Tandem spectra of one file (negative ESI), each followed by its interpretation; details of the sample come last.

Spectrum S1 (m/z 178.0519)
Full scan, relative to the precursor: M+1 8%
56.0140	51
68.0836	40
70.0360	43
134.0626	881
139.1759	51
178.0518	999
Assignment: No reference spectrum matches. No confident formula. Losses from the precursor: CO2 to 134.0626. tR 62 s. Collision energy 53.

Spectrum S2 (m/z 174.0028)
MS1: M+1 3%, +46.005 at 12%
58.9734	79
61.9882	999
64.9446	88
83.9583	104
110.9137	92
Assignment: Reads as inorganic or metal-containing ion. tR 819 s. Collision energy 53.

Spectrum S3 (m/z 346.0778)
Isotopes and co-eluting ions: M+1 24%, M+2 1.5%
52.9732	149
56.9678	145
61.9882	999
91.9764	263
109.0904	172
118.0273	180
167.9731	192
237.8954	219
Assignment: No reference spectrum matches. Tentative formulas, best first: C13H16NO10-, score 0.85. tR 246 s. Collision energy 53.

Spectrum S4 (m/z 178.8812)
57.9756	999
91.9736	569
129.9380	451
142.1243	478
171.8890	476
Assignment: Reads as inorganic or metal-containing ion. tR 315 s. Collision energy 53.

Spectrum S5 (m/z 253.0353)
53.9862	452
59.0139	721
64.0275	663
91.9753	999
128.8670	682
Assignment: Reads as inorganic or metal-containing ion. The spectrum may be mixed. tR 405 s. Collision energy 53.

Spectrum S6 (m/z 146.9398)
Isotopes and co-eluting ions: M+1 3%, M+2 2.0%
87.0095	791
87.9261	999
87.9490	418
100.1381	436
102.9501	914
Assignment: Reads as inorganic or metal-containing ion. tR 625 s. Collision energy 53.

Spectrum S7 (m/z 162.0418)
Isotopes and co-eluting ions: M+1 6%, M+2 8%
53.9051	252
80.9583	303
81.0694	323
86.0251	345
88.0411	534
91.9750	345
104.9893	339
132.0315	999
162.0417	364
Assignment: Best ion formula, uncertain: C6H4N5O-. Much of the strong signal is not assigned to this ion. tR 408 s. Collision energy 53.

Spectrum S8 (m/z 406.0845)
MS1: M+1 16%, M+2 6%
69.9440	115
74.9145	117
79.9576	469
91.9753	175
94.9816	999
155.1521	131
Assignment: Reads as inorganic or metal-containing ion. tR 439 s. Collision energy 53.

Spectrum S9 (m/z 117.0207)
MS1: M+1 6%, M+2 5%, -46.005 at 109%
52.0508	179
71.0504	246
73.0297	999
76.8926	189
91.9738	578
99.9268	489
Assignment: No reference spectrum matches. No confident formula. tR 528 s. Collision energy 53.

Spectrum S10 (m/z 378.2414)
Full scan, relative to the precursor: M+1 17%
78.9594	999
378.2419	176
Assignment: A weak lead: SPBP 18:1;O2, C18H38NO5P, [M-H]-. tR 564 s. Collision energy 53.
Peak formulas, by exact mass: 78.9594 O3P- | 378.2419 C18H37NO5P- precursor

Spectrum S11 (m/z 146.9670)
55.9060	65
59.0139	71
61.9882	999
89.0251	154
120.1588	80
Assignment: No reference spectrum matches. No confident formula. The spectrum may be mixed. tR 822 s. Collision energy 53.

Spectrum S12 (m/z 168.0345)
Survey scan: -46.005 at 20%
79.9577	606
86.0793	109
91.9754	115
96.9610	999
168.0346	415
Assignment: Best ion formula, uncertain: C4H10NO4S-. tR 405 s. Collision energy 53.
Peak formulas, by exact mass: 96.9610 HO4S- | 168.0346 C4H10NO4S- precursor

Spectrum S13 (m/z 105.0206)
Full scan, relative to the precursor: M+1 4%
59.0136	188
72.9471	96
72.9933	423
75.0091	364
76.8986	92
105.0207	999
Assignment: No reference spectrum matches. No confident formula. tR 258 s. Collision energy 53.

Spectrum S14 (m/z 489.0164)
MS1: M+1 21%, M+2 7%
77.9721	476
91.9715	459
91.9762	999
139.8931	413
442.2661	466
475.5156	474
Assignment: Reads as inorganic or metal-containing ion. tR 197 s. Collision energy 53.

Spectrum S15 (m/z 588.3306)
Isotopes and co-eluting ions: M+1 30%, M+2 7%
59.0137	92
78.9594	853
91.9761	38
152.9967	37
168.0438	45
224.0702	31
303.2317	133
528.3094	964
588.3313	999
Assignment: Best ion formula, uncertain: C29H51NO9P-. tR 541 s. Collision energy 53.

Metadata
Species: Rattus norvegicus
MS platform: Thermo Q Exactive Orbitrap
Study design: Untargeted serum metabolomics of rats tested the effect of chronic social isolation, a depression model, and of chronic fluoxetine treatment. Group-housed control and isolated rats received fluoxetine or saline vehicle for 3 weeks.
This injection: health: control (group housed); treatment: fluoxetine; time: 3 weeks treatment; material: serum; dose: 15 mg/kg/day
Dataset: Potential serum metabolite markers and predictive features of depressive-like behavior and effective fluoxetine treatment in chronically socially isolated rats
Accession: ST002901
